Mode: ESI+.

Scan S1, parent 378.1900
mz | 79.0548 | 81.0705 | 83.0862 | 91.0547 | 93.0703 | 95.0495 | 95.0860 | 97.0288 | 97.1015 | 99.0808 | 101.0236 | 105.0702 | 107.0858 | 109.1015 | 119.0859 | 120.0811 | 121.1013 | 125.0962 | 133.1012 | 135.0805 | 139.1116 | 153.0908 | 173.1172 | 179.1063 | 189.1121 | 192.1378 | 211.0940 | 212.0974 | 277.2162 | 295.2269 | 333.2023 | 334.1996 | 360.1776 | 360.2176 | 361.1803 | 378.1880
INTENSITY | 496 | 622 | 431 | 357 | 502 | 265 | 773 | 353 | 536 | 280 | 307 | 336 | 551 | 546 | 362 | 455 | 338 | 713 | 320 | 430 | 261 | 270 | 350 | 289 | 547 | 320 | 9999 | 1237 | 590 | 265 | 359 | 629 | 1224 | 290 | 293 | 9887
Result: Low-mass fragments fit 107.0858 C8H11+, 95.0860 C7H11+, 81.0705 C6H9+. Formula candidates: C18H29NNaO6+ (86% of fragment height). Observed at 4.5 min.

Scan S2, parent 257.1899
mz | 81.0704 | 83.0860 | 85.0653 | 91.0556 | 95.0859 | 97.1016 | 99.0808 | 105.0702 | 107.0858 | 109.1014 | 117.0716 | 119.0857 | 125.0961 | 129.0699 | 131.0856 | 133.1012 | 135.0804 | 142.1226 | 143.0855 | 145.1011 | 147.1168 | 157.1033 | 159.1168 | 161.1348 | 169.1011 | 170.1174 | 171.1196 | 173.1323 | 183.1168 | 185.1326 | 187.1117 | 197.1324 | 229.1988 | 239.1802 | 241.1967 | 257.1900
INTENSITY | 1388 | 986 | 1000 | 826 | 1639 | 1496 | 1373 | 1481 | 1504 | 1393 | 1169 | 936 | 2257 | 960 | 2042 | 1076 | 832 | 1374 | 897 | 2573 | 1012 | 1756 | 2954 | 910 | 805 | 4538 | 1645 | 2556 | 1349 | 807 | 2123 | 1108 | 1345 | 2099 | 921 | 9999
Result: Precursor loses H2O to 239.1802. Ion formula C18H25O+; adduct and structure open. Observed at 4.5 min.

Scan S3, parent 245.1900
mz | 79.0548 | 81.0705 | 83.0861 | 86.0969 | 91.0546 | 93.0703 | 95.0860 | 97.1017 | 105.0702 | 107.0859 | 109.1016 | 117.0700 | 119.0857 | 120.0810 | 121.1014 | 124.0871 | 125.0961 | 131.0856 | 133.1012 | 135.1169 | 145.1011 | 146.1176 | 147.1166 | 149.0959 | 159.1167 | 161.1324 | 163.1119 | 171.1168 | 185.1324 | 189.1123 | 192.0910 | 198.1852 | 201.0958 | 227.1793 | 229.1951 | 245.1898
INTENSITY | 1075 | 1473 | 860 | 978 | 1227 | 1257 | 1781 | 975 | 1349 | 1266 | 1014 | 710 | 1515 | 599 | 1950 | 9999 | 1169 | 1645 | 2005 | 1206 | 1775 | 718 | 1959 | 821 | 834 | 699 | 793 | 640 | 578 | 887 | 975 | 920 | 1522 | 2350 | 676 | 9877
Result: Precursor loses H2O to 227.1793. Ion formula C17H25O+; adduct and structure open. Observed at 4.5 min.

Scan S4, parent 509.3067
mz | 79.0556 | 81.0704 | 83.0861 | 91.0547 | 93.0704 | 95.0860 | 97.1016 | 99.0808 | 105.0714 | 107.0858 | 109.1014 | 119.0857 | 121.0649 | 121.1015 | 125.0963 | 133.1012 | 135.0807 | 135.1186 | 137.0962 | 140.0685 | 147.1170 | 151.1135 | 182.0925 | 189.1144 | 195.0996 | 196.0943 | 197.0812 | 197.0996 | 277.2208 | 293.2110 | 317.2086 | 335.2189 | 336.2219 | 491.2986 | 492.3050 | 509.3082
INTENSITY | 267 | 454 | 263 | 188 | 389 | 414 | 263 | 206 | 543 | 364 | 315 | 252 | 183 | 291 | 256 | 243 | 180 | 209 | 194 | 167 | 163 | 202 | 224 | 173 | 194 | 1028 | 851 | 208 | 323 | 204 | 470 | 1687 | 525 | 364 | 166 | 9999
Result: Precursor loses H2O to 491.2986. Low-mass fragments fit 95.0860 C7H11+, 93.0704 C7H9+, 81.0704 C6H9+. Observed at 4.5 min.

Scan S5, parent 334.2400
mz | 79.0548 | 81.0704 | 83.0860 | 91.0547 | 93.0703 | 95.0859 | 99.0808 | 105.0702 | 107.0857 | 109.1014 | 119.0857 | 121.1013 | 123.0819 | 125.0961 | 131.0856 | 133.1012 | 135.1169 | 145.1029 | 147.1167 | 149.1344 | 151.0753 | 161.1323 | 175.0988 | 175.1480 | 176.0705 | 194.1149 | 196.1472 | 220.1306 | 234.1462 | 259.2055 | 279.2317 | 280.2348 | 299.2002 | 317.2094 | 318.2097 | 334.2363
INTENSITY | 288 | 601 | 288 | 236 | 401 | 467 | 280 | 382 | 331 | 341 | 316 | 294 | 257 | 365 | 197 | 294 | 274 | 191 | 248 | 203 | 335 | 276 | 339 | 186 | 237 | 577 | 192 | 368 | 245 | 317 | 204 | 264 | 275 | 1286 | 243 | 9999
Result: Low-mass fragments fit 95.0859 C7H11+, 93.0703 C7H9+, 81.0704 C6H9+. Observed at 4.5 min.

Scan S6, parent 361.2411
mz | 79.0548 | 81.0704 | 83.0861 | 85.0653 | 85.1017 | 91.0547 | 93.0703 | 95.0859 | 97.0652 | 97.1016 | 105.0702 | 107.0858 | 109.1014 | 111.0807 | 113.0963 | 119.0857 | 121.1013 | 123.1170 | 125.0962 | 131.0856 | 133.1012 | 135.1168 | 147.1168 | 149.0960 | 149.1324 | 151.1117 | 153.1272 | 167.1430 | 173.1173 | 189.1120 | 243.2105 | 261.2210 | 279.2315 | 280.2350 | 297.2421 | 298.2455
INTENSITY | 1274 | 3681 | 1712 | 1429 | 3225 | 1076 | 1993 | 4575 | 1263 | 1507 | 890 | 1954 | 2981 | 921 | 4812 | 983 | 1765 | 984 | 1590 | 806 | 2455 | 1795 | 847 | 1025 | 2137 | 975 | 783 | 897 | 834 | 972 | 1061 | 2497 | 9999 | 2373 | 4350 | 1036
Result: Low-mass fragments fit 113.0963 C7H13O+, 95.0859 C7H11+, 81.0704 C6H9+. Formula candidates: C19H37O4S+ (95% of fragment height). The first would be C19H36O4S as [M+H]+. Observed at 4.5 min.

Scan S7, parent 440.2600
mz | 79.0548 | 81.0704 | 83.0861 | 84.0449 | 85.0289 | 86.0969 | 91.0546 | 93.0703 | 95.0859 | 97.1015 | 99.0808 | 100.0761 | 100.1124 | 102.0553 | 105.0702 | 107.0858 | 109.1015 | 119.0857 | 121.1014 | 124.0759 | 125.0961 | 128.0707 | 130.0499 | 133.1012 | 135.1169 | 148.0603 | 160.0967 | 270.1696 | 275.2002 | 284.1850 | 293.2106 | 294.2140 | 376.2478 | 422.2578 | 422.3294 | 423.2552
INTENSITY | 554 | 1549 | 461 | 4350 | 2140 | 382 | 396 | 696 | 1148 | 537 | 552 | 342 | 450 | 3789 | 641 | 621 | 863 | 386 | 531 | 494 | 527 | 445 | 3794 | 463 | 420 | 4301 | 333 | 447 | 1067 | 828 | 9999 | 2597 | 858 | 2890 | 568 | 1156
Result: Low-mass fragments fit 130.0499 C5H8NO3+, 102.0553 C4H8NO2+, 84.0449 C4H6NO+. Possible markers: 84.0449 (glutamate or glutamine fragment). Observed at 4.5 min.

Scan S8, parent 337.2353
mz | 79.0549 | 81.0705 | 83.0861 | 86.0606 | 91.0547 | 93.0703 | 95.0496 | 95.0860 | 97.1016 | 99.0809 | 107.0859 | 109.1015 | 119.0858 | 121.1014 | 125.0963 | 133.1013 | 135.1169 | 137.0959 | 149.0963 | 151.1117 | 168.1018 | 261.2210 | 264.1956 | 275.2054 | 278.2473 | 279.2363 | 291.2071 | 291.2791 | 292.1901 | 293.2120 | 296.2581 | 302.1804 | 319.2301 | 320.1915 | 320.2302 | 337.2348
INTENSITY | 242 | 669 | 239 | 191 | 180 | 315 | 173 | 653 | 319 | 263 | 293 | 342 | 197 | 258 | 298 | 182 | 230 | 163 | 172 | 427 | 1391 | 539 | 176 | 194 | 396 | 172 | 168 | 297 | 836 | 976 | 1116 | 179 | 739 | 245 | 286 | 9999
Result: Tentative composition C18H34NaO4+. This spectrum alone may not be enough to confirm it. Observed at 4.5 min.

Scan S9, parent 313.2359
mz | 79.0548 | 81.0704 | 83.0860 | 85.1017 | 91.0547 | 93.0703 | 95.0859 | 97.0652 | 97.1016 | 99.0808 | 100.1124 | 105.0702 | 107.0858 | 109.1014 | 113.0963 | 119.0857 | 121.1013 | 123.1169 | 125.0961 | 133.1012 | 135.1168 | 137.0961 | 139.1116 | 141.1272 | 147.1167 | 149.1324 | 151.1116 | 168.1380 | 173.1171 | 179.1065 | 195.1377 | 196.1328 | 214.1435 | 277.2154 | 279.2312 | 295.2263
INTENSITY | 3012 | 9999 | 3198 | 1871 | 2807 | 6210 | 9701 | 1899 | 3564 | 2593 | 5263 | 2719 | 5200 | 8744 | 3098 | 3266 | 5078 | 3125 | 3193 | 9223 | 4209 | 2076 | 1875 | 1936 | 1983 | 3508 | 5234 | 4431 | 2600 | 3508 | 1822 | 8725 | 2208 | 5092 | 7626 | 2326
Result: Precursor loses H2O to 295.2263, 2 H2O to 277.2154. Tentative composition C18H33O4+. A better scan would help confirm this. Observed at 4.5 min.

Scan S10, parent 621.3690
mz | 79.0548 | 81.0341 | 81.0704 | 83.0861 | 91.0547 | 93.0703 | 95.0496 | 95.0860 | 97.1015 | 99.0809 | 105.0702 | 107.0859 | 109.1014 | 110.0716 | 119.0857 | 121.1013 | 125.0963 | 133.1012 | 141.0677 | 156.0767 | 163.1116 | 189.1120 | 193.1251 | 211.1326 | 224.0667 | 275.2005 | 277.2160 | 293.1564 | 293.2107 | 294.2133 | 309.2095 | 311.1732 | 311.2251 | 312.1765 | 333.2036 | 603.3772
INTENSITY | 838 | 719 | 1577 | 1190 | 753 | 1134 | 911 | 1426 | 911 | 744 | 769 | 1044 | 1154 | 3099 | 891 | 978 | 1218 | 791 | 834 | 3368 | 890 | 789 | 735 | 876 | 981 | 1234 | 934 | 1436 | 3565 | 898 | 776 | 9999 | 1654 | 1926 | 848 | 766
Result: Low-mass fragments fit 156.0767 C6H10N3O2+, 110.0716 C5H8N3+, 81.0704 C6H9+. Possible markers: 110.0716 (histidine immonium). Observed at 4.5 min.

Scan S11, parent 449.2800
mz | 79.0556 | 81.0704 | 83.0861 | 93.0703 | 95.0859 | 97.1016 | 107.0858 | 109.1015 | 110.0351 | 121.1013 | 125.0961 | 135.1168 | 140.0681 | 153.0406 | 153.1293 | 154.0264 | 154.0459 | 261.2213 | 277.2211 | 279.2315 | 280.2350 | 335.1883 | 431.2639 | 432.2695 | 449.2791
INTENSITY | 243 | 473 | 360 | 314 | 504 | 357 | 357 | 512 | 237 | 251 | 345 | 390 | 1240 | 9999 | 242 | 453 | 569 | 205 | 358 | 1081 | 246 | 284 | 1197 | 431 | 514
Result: Low-mass fragments fit 109.1015 C8H13+, 95.0859 C7H11+. Observed at 4.5 min.

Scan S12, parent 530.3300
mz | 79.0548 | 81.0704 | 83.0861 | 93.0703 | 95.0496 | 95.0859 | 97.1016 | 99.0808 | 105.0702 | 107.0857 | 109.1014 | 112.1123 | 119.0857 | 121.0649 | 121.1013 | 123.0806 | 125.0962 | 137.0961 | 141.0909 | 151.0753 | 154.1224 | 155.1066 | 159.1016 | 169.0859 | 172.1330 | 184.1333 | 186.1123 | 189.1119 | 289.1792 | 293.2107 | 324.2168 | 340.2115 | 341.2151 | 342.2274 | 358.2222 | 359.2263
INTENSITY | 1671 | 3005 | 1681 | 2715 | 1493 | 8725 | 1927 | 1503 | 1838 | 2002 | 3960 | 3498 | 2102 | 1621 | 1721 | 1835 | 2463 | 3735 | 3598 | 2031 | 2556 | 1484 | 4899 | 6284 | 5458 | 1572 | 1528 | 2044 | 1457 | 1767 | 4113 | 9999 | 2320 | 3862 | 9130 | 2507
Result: Low-mass fragments fit 159.1016 C8H15O3+, 109.1014 C8H13+, 95.0859 C7H11+. Formula candidates: C27H48NO9+ (92% of fragment height). Observed at 4.5 min.

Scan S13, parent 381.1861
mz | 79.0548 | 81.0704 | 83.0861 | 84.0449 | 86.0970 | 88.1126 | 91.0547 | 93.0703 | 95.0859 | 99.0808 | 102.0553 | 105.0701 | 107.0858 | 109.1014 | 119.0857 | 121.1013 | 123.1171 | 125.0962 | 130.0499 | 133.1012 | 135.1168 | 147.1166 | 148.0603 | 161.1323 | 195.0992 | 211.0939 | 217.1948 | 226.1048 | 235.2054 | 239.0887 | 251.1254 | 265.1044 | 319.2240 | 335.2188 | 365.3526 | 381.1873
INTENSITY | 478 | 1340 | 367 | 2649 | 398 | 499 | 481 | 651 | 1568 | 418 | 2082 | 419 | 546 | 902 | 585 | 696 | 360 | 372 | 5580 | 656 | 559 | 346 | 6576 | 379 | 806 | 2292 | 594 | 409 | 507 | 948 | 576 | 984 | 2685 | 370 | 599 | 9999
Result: Low-mass fragments fit 130.0499 C5H8NO3+, 102.0553 C4H8NO2+, 84.0449 C4H6NO+. Possible markers: 84.0449 (glutamate or glutamine fragment). Observed at 4.5 min.

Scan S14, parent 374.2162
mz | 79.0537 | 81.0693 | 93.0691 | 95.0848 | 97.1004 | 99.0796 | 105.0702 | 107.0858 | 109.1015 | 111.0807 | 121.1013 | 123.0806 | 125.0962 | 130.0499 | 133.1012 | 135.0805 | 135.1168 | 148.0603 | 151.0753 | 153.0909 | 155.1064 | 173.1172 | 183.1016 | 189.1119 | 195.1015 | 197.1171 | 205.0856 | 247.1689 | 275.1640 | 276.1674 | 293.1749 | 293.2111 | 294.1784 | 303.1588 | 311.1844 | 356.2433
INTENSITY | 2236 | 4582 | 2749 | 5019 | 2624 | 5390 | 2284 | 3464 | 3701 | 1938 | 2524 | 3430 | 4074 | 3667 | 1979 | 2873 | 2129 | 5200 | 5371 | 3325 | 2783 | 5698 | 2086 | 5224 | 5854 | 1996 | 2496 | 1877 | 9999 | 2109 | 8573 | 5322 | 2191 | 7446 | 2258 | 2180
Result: Tentative composition C18H32NO7+. This ion alone may not settle the call. Observed at 4.4 min.

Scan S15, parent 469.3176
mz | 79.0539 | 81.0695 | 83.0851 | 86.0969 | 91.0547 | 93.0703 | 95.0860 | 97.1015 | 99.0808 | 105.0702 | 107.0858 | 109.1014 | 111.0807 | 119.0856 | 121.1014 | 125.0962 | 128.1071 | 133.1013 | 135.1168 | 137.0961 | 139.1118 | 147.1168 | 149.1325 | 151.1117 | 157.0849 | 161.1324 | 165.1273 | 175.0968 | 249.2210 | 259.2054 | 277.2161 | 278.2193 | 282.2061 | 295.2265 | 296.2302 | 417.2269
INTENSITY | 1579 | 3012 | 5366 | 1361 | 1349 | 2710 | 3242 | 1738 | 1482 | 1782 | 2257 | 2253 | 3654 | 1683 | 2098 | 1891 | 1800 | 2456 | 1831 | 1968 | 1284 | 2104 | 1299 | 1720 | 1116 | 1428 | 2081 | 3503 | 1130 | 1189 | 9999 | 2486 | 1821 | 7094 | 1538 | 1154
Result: Low-mass fragments fit 111.0807 C7H11O+, 95.0860 C7H11+, 83.0851 C6H11+. Observed at 4.5 min.

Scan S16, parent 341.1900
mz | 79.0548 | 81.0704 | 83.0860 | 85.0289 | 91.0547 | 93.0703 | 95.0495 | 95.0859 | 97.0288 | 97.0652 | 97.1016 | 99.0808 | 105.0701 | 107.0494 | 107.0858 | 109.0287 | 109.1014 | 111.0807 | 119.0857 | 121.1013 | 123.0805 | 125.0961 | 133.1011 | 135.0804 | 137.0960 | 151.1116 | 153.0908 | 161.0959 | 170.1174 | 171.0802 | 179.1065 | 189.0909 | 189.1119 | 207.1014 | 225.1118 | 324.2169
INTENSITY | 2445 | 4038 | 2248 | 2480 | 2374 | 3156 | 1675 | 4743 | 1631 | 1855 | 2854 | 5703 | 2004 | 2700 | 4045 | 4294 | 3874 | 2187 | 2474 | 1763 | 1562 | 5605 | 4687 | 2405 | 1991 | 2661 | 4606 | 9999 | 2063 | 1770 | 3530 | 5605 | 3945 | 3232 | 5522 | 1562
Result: Low-mass fragments fit 109.0287 C6H5O2+, 99.0808 C6H11O+, 95.0859 C7H11+. Observed at 4.5 min.

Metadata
Source given for the study: Homo sapiens
Instrument: Q Exactive
Preparation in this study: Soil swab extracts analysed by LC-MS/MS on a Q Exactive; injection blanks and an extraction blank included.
Sample metadata: treatment: corpse decomposition; health: post rupture; time: 14 days since placement; setting: pine forest; material: soil beneath corpse left hip
Title: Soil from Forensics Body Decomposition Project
